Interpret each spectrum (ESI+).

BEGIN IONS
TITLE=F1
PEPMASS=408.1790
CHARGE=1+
70.0660 8 C4H8N+
72.0815 2
81.0344 3
86.0973 19 C5H12N+
102.0555 2
116.0713 3
136.0763 8 C8H10NO+
147.0798 2
158.1179 2
165.0556 8 C9H9O3+
175.0764 5 C11H11O2+
193.0865 100 C11H13O3+
215.1395 5
228.1037 2
249.1602 6
263.1743 3
264.1797 3
265.1824 4
277.1209 2
324.2021 2
337.1750 2
408.1813 26 precursor
END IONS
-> Best ion formula, uncertain: C24H26NO5+. (p = 0.53). Retention time: 496 s.

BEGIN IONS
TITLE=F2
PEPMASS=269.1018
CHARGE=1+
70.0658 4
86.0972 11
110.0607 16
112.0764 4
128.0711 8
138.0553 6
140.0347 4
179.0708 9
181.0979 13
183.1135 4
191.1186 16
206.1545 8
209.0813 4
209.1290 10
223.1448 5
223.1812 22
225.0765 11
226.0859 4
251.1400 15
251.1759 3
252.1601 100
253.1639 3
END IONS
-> Fragments with one fitting formula: 138.0553 C7H8NO2+, 128.0711 C6H10NO2+, 110.0607 C6H8NO+, 86.0972 C5H12N+. Retention time: 496 s.

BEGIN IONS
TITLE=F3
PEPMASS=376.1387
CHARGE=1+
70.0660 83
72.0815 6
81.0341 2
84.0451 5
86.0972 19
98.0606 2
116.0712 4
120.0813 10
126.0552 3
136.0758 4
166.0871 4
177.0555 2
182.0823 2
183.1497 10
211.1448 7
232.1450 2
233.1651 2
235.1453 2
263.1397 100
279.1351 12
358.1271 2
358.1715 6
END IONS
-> Fragments with one fitting formula: 120.0813 C8H10N+, 86.0972 C5H12N+, 72.0815 C4H10N+, 70.0660 C4H8N+. Retention time: 496 s.

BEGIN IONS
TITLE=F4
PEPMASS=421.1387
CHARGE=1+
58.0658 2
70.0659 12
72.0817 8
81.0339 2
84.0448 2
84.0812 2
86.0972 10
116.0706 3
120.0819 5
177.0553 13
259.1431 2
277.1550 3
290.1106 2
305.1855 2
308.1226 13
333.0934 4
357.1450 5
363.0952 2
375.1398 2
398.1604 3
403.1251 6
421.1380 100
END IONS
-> Candidate ion formulas, none certain: C15H25N4O8S+ 0.18. Fragments with one fitting formula: 120.0819 C8H10N+, 116.0706 C5H10NO2+, 86.0972 C5H12N+, 84.0812 C5H10N+, 84.0448 C4H6NO+, 81.0339 C5H5O+, 72.0817 C4H10N+, 70.0659 C4H8N+, 58.0658 C3H8N+. Retention time: 496 s.

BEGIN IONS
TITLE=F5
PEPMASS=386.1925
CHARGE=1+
70.0660 48 C4H8N+
72.0816 46 C4H10N+
81.0342 19 C5H5O+
84.0448 13 C4H6NO+
84.0813 14 C5H10N+
86.0972 49 C5H12N+
98.0604 11 C5H8NO+
110.0717 9 C5H8N3+
114.0918 13 C6H12NO+
116.0712 36 C5H10NO2+
120.0812 16 C8H10N+
126.0554 13 C6H8NO2+
130.0868 100 C6H12NO2+
140.1437 16 C9H18N+
144.1024 16 C7H14NO2+
154.0502 14 C7H8NO3+
187.1082 10 C8H15N2O3+
200.0916 8
275.1394 16 C15H19N2O3+
280.1544 10
368.1147 15
368.1597 12 C17H24N2O7+•
END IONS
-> Best ion formula, uncertain: C17H28N3O7+. (p = 0.56). Retention time: 496 s.

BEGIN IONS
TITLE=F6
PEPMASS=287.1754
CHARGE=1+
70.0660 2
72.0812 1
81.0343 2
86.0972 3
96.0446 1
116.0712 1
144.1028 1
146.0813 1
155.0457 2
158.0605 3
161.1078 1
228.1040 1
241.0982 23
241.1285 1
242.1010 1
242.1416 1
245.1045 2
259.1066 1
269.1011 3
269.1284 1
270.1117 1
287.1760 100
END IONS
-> Fragments with one fitting formula: 86.0972 C5H12N+, 81.0343 C5H5O+, 70.0660 C4H8N+. Retention time: 496 s.

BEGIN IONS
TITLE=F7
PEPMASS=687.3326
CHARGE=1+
70.0660 33 C4H8N+
72.0816 4 C4H10N+
81.0344 3 C5H5O+
84.0452 4 C4H6NO+
86.0973 7 C5H12N+
102.0558 3 C4H8NO2+
110.0719 6 C5H8N3+
116.0715 5 C5H10NO2+
120.0818 4 C8H10N+
181.0985 4 C9H13N2O2+
209.0933 9 C10H13N2O3+
213.1248 3 C10H17N2O3+
217.1350 17 C13H17N2O+
227.1043 3
245.1150 4
332.1637 3 C20H23NNaO2+
415.2376 3
443.2292 4
461.2399 4
558.2910 43 C26H41N5NaO7+
669.3218 3
687.3379 100 precursor
END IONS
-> Best ion formula, uncertain: C31H48N6NaO10+. This ion alone may not settle the call. (p = 0.61). Retention time: 496 s.

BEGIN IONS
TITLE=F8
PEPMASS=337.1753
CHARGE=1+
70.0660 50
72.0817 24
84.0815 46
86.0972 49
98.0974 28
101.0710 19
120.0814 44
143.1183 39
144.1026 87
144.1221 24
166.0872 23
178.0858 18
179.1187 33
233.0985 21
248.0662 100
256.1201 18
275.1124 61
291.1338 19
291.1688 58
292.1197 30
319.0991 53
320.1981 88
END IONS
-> Best ion formula, uncertain: C17H25N2O5+. May be an in-source fragment. Retention time: 496 s.

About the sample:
Source given for the study: cereal vinegar sediment (food)
Instrument: Q Exactive HF-X
Study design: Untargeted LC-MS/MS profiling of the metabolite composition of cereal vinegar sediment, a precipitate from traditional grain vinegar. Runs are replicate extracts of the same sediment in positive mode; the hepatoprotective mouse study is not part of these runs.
Material: cereal vinegar sediment
Method: positive mode, HSS T3, Q Exactive HF-X
Extract: 80% methanol
Data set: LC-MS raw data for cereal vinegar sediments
Tags: cereal vinegar sediment, LC-MS
Accession: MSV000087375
